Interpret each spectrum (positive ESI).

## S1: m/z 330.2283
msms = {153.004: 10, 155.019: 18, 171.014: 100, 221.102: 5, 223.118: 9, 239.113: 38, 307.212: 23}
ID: The ion is C17H32NO5+. This scan alone may not settle the call. Some main peaks are unassigned, so the spectrum may be mixed. It comes off at 468 s.

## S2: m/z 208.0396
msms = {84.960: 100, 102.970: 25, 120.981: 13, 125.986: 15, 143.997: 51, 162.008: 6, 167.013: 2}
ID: Reads as calcium adduct ion (CaC7H10N3O2+). Confidence 0.80. It comes off at 470 s.

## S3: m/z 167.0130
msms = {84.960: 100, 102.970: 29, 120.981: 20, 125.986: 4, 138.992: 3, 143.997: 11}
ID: Reads as inorganic or metal-containing ion. Confidence 0.80. It comes off at 471 s.

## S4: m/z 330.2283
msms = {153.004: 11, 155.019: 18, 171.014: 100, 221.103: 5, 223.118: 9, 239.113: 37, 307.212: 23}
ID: The ion is C17H32NO5+. This scan alone may not settle the call. Some main peaks are unassigned, so the spectrum may be mixed. It comes off at 473 s.

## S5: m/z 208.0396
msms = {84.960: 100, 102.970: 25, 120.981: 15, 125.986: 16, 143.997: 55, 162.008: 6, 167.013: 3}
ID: Reads as calcium adduct ion (CaC7H10N3O2+). Confidence 0.80. It comes off at 476 s.

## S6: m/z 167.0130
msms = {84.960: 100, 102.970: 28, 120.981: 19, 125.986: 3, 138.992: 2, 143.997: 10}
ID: Reads as inorganic or metal-containing ion. Confidence 0.80. It comes off at 476 s.

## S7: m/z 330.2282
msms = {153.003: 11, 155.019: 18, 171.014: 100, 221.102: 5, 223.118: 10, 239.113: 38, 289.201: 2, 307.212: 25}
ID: The ion is C17H32NO5+. This scan alone may not settle the call. Some main peaks are unassigned, so the spectrum may be mixed. It comes off at 479 s.

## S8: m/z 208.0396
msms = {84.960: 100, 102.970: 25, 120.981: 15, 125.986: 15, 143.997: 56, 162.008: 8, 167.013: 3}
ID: Reads as calcium adduct ion (CaC7H10N3O2+). Confidence 0.80. It comes off at 481 s.

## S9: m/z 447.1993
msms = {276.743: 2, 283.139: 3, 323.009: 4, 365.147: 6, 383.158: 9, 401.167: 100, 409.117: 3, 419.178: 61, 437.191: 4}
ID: Tentative composition C24H31O8+. This scan alone may not settle the call. Some main peaks are unassigned, so the spectrum may be mixed. It comes off at 483 s.

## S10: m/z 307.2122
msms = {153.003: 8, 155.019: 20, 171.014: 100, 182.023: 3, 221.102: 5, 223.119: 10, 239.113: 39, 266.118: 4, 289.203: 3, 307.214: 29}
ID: The ion is C15H31O6+. This scan alone may not settle the call. Some main peaks are unassigned, so the spectrum may be mixed. It comes off at 485 s.

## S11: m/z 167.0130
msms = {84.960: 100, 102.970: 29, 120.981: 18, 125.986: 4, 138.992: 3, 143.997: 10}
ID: Reads as inorganic or metal-containing ion. Confidence 0.80. It comes off at 487 s.

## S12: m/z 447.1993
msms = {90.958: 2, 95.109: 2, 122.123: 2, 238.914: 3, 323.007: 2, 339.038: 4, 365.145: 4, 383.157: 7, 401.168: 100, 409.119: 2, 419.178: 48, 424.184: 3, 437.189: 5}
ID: Tentative composition C24H31O8+. This scan alone may not settle the call. Some main peaks are unassigned, so the spectrum may be mixed. It comes off at 489 s.

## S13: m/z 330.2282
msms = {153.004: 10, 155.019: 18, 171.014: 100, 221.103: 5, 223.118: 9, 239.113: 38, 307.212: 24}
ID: The ion is C17H32NO5+. This scan alone may not settle the call. Some main peaks are unassigned, so the spectrum may be mixed. It comes off at 489 s.

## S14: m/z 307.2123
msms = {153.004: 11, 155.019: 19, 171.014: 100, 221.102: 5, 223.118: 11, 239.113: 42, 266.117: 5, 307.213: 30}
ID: The ion is C15H31O6+. This scan alone may not settle the call. Some main peaks are unassigned, so the spectrum may be mixed. It comes off at 491 s.

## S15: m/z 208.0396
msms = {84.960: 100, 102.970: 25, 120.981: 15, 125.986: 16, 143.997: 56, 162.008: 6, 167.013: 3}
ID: Reads as calcium adduct ion (CaC7H10N3O2+). Confidence 0.80. It comes off at 492 s.

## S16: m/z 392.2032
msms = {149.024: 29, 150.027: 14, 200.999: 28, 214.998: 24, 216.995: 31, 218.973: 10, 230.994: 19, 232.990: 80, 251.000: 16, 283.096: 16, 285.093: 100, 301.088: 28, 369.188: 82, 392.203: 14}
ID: Tentative composition C19H31NNaO6+. Another ion of the same compound would help confirm this. Some main peaks are unassigned, so the spectrum may be mixed. It comes off at 493 s.

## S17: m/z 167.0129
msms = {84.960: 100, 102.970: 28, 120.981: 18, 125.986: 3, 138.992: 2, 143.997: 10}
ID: Reads as inorganic or metal-containing ion. Confidence 0.80. It comes off at 493 s.

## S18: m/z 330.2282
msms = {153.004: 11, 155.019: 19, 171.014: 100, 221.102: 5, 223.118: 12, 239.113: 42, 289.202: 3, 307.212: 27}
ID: The ion is C17H32NO5+. This scan alone may not settle the call. Some main peaks are unassigned, so the spectrum may be mixed. It comes off at 495 s.

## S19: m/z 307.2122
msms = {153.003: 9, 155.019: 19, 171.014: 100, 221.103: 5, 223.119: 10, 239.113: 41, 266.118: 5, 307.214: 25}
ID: The ion is C15H31O6+. This scan alone may not settle the call. Some main peaks are unassigned, so the spectrum may be mixed. It comes off at 497 s.

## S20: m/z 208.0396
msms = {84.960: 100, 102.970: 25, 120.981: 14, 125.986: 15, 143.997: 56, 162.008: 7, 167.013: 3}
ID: Reads as calcium adduct ion (CaC7H10N3O2+). Confidence 0.80. It comes off at 497 s.

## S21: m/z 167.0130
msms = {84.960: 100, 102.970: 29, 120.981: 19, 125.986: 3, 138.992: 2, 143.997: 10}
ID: Reads as inorganic or metal-containing ion. Confidence 0.80. It comes off at 499 s.

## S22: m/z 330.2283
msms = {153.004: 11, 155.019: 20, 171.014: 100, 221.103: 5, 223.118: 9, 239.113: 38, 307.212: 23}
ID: The ion is C17H32NO5+. This scan alone may not settle the call. Some main peaks are unassigned, so the spectrum may be mixed. It comes off at 500 s.

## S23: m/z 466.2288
msms = {87.044: (53, "C4H7O2+"), 105.055: (13, "C4H9O3+"), 111.044: (11, "C6H7O2+"), 155.071: (100, "C8H11O3+"), 173.081: (33, "C8H13O4+"), 187.097: (9, "C9H15O4+"), 191.092: (18, "C8H15O5+"), 241.107: (9, "C12H17O5+"), 245.139: (21, "C12H21O5+"), 259.118: (33, "C12H19O6+"), 277.129: (19, "C12H21O7+"), 345.154: (10, "C16H25O8+"), 363.165: (6, "C16H27O9+"), 431.234: 10}
ID: Likely CC(O)CC(=O)OC(C)CC(=O)OC(C)CC(=O)OC(C)CC(=O)OC(C)CC(=O)O (C20H32O11, [M+NH4]+). Class: Carboxylic acids and derivatives. Confidence 0.73. It comes off at 500 s.
Possible structures for C20H32O11 [M+NH4]+ (probability): CC(O)CC(=O)OC(C)CC(=O)OC(C)CC(=O)OC(C)CC(=O)OC(C)CC(=O)O 73% | other 27%

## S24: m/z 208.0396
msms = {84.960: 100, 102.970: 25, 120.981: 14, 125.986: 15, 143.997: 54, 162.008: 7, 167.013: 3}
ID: Reads as calcium adduct ion (CaC7H10N3O2+). Confidence 0.80. It comes off at 503 s.

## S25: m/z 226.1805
msms = {81.070: (21, "C6H9+"), 83.086: (15, "C6H11+"), 84.960: 34, 93.070: (10, "C7H9+"), 95.086: (21, "C7H11+"), 97.101: (10, "C7H13+"), 107.086: (19, "C8H11+"), 121.101: (19, "C9H13+"), 143.997: 17, 162.008: 62, 163.148: (34, "C12H19+ (loss of CH5NO2)"), 180.175: (65, "C12H22N+ (loss of CH2O2)"), 181.159: (11, "C12H21O+ (loss of CH3NO)"), 226.181: (100, "precursor")}
ID: Tentative composition C13H24NO2+. Confidence 0.80. It comes off at 503 s.

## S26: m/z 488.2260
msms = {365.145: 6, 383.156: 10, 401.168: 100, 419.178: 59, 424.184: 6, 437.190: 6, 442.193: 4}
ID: Formula candidates: C19H39NO11P+ (93% of fragment height). It comes off at 504 s.

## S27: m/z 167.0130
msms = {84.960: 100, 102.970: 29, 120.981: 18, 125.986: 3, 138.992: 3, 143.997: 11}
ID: Reads as inorganic or metal-containing ion. Confidence 0.80. It comes off at 504 s.

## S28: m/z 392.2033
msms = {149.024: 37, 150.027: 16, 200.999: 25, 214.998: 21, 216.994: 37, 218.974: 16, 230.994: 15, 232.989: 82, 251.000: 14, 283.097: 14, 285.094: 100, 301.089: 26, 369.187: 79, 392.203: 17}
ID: Tentative composition C19H31NNaO6+. Another ion of the same compound would help confirm this. Some main peaks are unassigned, so the spectrum may be mixed. It comes off at 504 s.

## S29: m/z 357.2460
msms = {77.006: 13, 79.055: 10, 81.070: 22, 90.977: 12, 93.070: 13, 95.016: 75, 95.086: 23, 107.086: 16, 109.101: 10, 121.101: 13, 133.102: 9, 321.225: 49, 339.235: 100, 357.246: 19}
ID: Precursor loses H2O to 339.235, 2 H2O to 321.225. Formula candidates: C20H37O3S+ (93% of fragment height). Assuming C20H37O3S+: assigned ions: 339.235 C20H35O2S+, 321.225 C20H33OS+, 133.102 C10H13+, 121.101 C9H13+, 109.101 C8H13+, 107.086 C8H11+, 95.086 C7H11+, 95.016 C2H7O2S+, 93.070 C7H9+, 81.070 C6H9+, 79.055 C6H7+, 77.006 C2H5OS+. It comes off at 508 s.

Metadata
Acquired on: Q Exactive
Run type: blank
Method: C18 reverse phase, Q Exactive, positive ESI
Title: Lab ETNP 2017 and 2018
Tags: DOM, marine metabolomes
